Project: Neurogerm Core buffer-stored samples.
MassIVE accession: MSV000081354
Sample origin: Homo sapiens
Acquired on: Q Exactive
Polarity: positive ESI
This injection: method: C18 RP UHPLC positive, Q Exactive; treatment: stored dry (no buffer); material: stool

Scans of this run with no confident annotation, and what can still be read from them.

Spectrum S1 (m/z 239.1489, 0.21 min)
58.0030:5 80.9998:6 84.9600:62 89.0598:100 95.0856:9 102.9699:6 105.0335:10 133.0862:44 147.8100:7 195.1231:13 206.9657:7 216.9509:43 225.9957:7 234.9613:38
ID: [M+H]+ of C10H22O6; probably pentaethylene glycol, OCCOCCOCCOCCOCCO or a near isomer. Likely class: Organooxygen compounds.
Chance of each structure for C10H22O6 [M+H]+: 0.48 pentaethylene glycol, OCCOCCOCCOCCOCCO; 0.52 none of these
Assigned peaks: 89.0598 C4H9O2+ loss of C6H14O4; 95.0856 C7H11+ loss of C3H12O6; 105.0335 C7H5O+ loss of C3H18O5; 133.0862 C6H13O3+ loss of C4H10O3; 195.1231 C8H19O5+ loss of C2H4O

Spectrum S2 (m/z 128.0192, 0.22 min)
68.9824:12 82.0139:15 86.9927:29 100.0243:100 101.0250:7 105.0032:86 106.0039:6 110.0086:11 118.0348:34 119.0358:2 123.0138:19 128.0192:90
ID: Likely magnesium adduct ion: MgC3H6NO3+.

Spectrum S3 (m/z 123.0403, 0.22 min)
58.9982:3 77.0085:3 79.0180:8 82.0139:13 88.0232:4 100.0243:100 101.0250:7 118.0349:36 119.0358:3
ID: Likely magnesium adduct ion: MgC4H7N2O+.

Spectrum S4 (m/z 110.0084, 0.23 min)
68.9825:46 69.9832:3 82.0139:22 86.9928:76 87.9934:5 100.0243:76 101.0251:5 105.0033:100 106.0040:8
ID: Likely magnesium adduct ion: MgC3H4NO2+.

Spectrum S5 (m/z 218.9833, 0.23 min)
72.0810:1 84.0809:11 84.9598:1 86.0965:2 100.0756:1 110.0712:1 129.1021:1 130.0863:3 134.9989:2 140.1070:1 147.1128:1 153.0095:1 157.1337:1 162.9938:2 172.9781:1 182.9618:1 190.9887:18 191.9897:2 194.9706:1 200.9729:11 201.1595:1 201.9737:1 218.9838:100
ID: Best ion formula, uncertain: C7H4N2NaO3S+. This spectrum alone may not be enough to confirm it.
Assigned peaks: 134.9989 C4H4N2NaS+ loss of C3O3; 162.9938 C5H4N2NaOS+ loss of C2O2; 190.9887 C6H4N2NaO2S+ loss of CO; 218.9838 precursor

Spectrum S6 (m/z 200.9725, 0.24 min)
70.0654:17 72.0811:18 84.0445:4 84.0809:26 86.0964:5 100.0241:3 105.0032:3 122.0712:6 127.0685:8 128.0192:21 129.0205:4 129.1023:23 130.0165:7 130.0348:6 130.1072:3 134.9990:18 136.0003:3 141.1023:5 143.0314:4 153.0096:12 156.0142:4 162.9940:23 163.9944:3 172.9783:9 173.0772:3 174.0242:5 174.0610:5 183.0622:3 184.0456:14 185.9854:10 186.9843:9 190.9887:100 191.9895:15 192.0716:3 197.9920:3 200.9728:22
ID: Reads as inorganic or metal-containing ion. A better scan would help confirm this.

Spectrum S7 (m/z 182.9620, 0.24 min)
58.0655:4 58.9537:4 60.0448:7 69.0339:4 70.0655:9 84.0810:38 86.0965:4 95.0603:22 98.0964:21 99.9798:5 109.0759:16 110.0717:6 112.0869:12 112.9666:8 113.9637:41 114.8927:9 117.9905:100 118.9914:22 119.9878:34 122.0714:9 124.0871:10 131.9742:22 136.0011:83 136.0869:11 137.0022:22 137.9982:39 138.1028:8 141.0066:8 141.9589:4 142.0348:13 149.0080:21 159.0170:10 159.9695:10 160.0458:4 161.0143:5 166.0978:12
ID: Formula: undetermined. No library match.

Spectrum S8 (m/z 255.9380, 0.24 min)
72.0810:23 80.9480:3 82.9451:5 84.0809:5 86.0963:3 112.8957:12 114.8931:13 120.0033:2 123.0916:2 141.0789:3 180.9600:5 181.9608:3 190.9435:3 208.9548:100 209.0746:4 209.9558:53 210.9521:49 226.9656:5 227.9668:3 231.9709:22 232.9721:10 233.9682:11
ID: Reads as inorganic or metal-containing ion.

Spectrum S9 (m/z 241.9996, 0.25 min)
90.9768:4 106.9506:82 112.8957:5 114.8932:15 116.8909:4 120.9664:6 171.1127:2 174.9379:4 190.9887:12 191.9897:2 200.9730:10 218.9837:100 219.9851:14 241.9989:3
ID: Reads as inorganic or metal-containing ion.

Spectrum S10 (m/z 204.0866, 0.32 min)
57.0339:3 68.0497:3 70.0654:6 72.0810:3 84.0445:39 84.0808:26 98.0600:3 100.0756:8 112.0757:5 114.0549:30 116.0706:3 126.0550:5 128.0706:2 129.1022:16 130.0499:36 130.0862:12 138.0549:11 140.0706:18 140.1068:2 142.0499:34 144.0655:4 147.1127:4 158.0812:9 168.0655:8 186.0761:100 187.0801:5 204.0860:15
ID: Ion C8H14NO5+, likely [M+H]+ of C8H13NO5; structure open. Likely class: Carboxylic acids and derivatives.
Assigned peaks: 70.0654 C4H8N+ loss of C4H6O5; 84.0445 C4H6NO+ loss of C4H8O4; 84.0808 C5H10N+ loss of C3H4O5; 100.0756 C5H10NO+ loss of C3H4O4; 112.0757 C6H10NO+ loss of C2H4O4; 114.0549 C5H8NO2+ loss of C3H6O3; 126.0550 C6H8NO2+ loss of C2H6O3; 130.0499 C5H8NO3+ loss of C3H6O2; 130.0862 C6H12NO2+ loss of C2H2O3; 138.0549 C7H8NO2+ loss of CH6O3; 140.0706 C7H10NO2+ loss of CH2O2 + H2O; 142.0499 C6H8NO3+ loss of C2H6O2; 144.0655 C6H10NO3+ loss of C2H4O2; 158.0812 C7H12NO3+ loss of CH2O2; 168.0655 C8H10NO3+ loss of 2 H2O; 186.0761 C8H12NO4+ loss of H2O; 204.0860 precursor

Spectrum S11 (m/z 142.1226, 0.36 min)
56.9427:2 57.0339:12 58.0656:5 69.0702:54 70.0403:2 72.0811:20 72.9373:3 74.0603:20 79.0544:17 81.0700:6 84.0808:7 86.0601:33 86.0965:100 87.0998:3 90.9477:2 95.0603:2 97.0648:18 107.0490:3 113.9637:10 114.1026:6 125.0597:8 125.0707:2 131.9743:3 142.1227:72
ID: Ion C8H16NO+, likely [M+H]+ of C8H15NO; structure open.
Assigned peaks: 57.0339 C3H5O+ loss of C5H11N; 58.0656 C3H8N+ loss of C5H8O; 69.0702 C5H9+ loss of C3H7NO; 72.0811 C4H10N+ loss of C4H6O; 74.0603 C3H8NO+ loss of C5H8; 79.0544 C6H7+ loss of C2H9NO; 81.0700 C6H9+ loss of C2H7NO; 84.0808 C5H10N+ loss of C3H6O; 86.0601 C4H8NO+ loss of C4H8; 86.0965 C5H12N+ loss of C3H4O; 97.0648 C6H9O+ loss of C2H7N; 142.1227 precursor

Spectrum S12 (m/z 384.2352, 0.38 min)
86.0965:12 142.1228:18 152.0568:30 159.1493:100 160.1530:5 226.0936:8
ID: Small ions: 159.1493 C8H19N2O+, 142.1228 C8H16NO+, 86.0965 C5H12N+. Formula: undetermined. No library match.

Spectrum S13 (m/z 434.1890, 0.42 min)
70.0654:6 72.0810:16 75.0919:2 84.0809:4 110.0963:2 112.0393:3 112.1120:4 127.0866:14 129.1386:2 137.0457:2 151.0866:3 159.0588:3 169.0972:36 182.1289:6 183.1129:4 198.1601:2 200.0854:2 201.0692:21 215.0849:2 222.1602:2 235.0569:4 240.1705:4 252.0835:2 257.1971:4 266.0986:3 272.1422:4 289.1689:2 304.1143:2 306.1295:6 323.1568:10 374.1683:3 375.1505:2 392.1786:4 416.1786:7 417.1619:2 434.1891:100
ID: Ion C17H32N5O4S2+, likely [M+H]+ of C17H31N5O4S2; structure open. Likely class: Carboxylic acids and derivatives.
Assigned peaks: 70.0654 C4H8N+; 72.0810 C4H10N+; 75.0919 C3H11N2+; 84.0809 C5H10N+; 110.0963 C7H12N+; 112.0393 C5H6NO2+; 112.1120 C7H14N+; 127.0866 C6H11N2O+; 129.1386 C7H17N2+; 151.0866 C8H11N2O+; 159.0588 C6H11N2OS+; 169.0972 C8H13N2O2+; 182.1289 C9H16N3O+; 183.1129 C9H15N2O2+; 198.1601 C10H20N3O+; 200.0854 C8H14N3OS+; 222.1602 C12H20N3O+; 240.1705 C12H22N3O2+ loss of C5H10N2O2S2; 257.1971 C12H25N4O2+ loss of C5H7NO2S2; 266.0986 C9H20N3O2S2+ loss of C8H12N2O2; 272.1422 C12H22N3O2S+ loss of C5H10N2O2S; 289.1689 C12H25N4O2S+ loss of C5H7NO2S; 304.1143 C12H22N3O2S2+ loss of C5H10N2O2; 306.1295 C12H24N3O2S2+ loss of C5H8N2O2; 323.1568 C12H27N4O2S2+ loss of C5H5NO2; 374.1683 C15H28N5O2S2+ loss of C2H4O2; 375.1505 C15H27N4O3S2+ loss of C2H5NO; 392.1786 C15H30N5O3S2+ loss of C2H2O; 416.1786 C17H30N5O3S2+ loss of H2O; 417.1619 C17H29N4O4S2+ loss of NH3; 434.1891 precursor

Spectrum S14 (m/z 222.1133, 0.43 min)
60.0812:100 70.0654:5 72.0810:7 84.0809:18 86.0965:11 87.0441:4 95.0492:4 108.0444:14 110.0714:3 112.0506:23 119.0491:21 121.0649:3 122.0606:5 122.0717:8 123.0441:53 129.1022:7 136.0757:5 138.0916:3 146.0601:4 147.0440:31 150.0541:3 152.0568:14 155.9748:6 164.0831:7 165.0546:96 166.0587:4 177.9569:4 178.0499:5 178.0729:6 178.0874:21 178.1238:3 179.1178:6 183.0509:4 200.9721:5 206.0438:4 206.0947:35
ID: Best ion formula, uncertain: C12H16NO3+. A better scan would help confirm this.
Assigned peaks: 60.0812 C3H10N+ loss of C9H6O3; 70.0654 C4H8N+ loss of C8H8O3; 72.0810 C4H10N+ loss of C8H6O3; 84.0809 C5H10N+ loss of C7H6O3; 86.0965 C5H12N+ loss of C7H4O3; 87.0441 C4H7O2+ loss of C8H9NO; 95.0492 C6H7O+ loss of C6H9NO2; 108.0444 C6H6NO+ loss of C6H10O2; 119.0491 C8H7O+ loss of C4H9NO2; 122.0606 C7H8NO+ loss of C5H8O2; 123.0441 C7H7O2+ loss of C5H9NO; 136.0757 C8H10NO+ loss of C4H6O2; 146.0601 C9H8NO+ loss of C3H8O2; 147.0440 C9H7O2+ loss of C3H9NO; 165.0546 C9H9O3+ loss of C3H7N; 178.0499 C9H8NO3+ loss of C3H8

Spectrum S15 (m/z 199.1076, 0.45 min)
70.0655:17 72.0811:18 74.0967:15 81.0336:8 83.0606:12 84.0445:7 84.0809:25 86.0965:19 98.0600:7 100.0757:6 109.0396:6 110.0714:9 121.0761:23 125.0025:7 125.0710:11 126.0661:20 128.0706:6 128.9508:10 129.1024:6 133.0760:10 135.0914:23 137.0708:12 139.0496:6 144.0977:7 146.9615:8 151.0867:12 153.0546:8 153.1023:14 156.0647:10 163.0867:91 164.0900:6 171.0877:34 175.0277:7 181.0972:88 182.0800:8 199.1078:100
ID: Ion C9H15N2O3+, likely [M+H]+ of C9H14N2O3; structure open.
Chance of each structure for C9H14N2O3 [M+H]+: 0.08 2-Methyl-3-(2',3',4'-trihydroxybutyl)pyrazine, Cc1nccnc1CC(O)C(O)CO; 0.04 4-(6-methylpyrazin-2-yl)butane-1,2,3-triol, Cc1cncc(CC(O)C(O)CO)n1; 0.88 none of these
Assigned peaks: 70.0655 C4H8N+ loss of C5H7NO3; 72.0811 C4H10N+ loss of C5H5NO3; 74.0967 C4H12N+ loss of C5H3NO3; 81.0336 C5H5O+ loss of C4H10N2O2; 83.0606 C4H7N2+ loss of C5H8O3; 84.0445 C4H6NO+ loss of C5H9NO2; 84.0809 C5H10N+ loss of C4H5NO3; 86.0965 C5H12N+ loss of C4H3NO3; 98.0600 C5H8NO+ loss of C4H7NO2; 100.0757 C5H10NO+ loss of C4H5NO2; 109.0396 C5H5N2O+ loss of C4H10O2; 121.0761 C7H9N2+ loss of C2H6O3; 125.0710 C6H9N2O+ loss of C3H6O2; 129.1024 C6H13N2O+ loss of C3H2O2; 133.0760 C8H9N2+ loss of CH6O3; 135.0914 C8H11N2+ loss of CH2O2 + H2O; 137.0708 C7H9N2O+ loss of C2H6O2; 139.0496 C6H7N2O2+ loss of C3H8O; 151.0867 C8H11N2O+ loss of CH4O2; 153.0546 C8H9O3+ loss of CH6N2; 153.1023 C8H13N2O+ loss of CH2O2; 156.0647 C7H10NO3+ loss of C2H5N; 163.0867 C9H11N2O+ loss of 2 H2O; 181.0972 C9H13N2O2+ loss of H2O; 199.1078 precursor

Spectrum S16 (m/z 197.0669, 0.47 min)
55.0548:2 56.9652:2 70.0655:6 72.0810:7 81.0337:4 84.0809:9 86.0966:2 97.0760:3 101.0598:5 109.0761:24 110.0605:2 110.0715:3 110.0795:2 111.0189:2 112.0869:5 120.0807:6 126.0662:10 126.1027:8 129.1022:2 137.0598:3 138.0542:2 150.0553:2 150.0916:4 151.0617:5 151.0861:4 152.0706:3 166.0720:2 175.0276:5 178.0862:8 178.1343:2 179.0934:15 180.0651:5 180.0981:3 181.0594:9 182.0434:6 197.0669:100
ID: Best ion formula, uncertain: C7H9N4O3+.
